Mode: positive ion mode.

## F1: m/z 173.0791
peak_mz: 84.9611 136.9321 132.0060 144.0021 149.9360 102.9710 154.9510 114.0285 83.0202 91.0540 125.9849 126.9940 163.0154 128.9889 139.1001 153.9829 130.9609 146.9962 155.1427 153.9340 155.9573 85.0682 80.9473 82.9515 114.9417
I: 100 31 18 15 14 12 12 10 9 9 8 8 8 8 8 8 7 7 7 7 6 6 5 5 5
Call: Likely inorganic or metal-containing ion. This scan alone may not settle the call. Observed at 1.6 min.

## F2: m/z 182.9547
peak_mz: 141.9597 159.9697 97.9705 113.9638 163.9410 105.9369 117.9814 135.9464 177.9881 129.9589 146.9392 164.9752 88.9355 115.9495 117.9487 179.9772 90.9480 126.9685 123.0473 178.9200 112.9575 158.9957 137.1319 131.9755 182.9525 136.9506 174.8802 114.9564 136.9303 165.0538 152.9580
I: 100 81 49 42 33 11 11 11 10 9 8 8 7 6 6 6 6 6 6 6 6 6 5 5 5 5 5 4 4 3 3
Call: Likely inorganic or metal-containing ion. Observed at 1.6 min.

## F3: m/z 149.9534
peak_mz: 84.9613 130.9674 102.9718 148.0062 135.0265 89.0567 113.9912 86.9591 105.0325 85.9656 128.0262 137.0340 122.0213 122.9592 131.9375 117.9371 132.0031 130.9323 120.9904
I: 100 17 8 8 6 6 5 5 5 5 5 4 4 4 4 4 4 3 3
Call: Likely inorganic or metal-containing ion. Observed at 1.7 min.

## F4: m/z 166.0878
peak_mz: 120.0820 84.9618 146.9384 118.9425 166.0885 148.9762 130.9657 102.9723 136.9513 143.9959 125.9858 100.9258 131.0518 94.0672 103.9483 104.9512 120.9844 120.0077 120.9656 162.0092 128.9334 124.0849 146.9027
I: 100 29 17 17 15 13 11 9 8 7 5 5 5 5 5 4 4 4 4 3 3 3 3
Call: Mass differences fit CH2O2 to 120.0820. Observed at 1.7 min.

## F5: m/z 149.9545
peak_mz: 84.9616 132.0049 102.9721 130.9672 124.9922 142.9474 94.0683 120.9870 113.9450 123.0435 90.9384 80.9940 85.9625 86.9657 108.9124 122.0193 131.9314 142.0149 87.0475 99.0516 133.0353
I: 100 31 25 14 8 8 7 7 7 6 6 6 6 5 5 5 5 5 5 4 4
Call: Likely inorganic or metal-containing ion. Observed at 1.7 min.

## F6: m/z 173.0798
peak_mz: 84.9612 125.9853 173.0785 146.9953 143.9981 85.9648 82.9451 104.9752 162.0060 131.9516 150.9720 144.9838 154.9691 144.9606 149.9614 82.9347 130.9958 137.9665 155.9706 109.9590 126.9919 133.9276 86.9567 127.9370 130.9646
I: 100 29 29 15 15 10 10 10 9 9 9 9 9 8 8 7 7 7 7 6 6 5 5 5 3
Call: Likely inorganic or metal-containing ion. This scan alone may not settle the call. Observed at 1.7 min.

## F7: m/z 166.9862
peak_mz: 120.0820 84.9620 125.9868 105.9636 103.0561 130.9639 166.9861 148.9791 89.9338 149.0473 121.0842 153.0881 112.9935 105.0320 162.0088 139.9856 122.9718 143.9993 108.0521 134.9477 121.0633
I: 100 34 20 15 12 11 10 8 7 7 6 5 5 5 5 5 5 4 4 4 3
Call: Likely inorganic or metal-containing ion. This scan alone may not settle the call. Observed at 1.7 min.

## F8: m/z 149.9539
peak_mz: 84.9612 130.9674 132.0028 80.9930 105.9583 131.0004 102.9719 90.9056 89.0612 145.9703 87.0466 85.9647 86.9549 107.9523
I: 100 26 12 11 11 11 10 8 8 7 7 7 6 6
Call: Likely inorganic or metal-containing ion. Observed at 1.7 min.

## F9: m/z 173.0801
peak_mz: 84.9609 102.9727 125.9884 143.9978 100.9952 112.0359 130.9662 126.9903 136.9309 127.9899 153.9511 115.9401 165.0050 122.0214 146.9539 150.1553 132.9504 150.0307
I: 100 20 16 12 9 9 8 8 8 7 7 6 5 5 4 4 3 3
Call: Likely inorganic or metal-containing ion. This scan alone may not settle the call. Observed at 1.8 min.

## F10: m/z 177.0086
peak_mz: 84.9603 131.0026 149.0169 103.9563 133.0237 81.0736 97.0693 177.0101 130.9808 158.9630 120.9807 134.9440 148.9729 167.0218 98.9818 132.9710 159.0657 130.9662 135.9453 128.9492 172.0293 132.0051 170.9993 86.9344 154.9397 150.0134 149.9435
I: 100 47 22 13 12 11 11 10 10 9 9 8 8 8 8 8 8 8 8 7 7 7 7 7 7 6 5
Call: Reads as iron adduct ion (FeC4H11NO3+). Observed at 1.8 min.

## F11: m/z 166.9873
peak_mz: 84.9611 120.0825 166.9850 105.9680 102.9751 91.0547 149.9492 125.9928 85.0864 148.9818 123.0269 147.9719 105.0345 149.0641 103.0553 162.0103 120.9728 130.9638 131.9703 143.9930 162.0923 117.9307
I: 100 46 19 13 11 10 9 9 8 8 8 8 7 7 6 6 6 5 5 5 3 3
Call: Likely inorganic or metal-containing ion. Observed at 1.8 min.

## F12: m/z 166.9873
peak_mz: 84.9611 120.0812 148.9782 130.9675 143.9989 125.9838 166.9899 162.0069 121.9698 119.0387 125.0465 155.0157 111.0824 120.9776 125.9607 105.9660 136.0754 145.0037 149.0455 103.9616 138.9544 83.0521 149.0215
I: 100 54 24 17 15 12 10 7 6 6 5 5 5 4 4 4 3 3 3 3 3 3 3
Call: Likely inorganic or metal-containing ion. Observed at 1.8 min.

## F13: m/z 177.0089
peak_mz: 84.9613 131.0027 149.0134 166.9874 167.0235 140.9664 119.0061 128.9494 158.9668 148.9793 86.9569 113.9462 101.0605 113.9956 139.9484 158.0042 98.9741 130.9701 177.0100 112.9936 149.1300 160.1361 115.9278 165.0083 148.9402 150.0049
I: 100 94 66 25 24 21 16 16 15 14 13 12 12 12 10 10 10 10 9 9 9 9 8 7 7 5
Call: Reads as iron adduct ion (FeC4H11NO3+). Observed at 1.8 min.

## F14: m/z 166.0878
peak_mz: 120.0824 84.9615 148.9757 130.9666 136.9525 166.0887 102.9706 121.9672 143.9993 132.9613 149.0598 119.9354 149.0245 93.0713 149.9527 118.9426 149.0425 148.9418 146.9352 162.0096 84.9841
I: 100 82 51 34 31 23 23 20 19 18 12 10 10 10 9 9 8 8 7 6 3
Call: C9H12NO2+; most likely C9H11NO2 as [M+H]+. No structure assigned. Some main peaks are unassigned, so the spectrum may be mixed. Observed at 1.8 min.

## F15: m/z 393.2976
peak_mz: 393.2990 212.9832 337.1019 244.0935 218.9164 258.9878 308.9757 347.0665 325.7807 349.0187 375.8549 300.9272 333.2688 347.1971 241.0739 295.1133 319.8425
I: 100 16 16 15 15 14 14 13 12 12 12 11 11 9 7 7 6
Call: Ion formula probably C22H42NaO4+. Another ion of the same compound would help confirm this. Some main peaks are unassigned, so the spectrum may be mixed. Observed at 1.8 min.

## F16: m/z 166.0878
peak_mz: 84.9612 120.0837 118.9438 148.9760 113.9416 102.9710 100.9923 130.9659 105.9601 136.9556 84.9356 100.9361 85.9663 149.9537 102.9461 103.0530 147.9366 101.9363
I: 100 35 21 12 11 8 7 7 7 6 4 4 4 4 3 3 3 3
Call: Ion formula probably C9H12NO2+. Some main peaks are unassigned, so the spectrum may be mixed. Observed at 1.9 min.

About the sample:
Source: Mus musculus
Acquired on: maXis 4G
Dose: 10x dilution
Extract: methanol
Setting: germ-free
Material: peripheral blood plasma
Study: GF vs SPF murine portal peripheral blood
